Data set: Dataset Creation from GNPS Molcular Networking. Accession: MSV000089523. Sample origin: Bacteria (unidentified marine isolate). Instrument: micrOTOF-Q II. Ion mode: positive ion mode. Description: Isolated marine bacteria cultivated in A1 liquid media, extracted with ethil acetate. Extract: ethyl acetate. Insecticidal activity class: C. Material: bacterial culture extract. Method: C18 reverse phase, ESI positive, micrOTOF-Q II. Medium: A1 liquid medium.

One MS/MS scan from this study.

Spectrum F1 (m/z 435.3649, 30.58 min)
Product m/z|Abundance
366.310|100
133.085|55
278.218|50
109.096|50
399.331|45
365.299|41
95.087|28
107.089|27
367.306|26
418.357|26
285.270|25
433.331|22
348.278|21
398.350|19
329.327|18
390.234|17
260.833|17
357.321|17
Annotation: Tentative composition C24H51O6+. This ion alone may not settle the call. Much of the strong signal is not assigned to this ion.
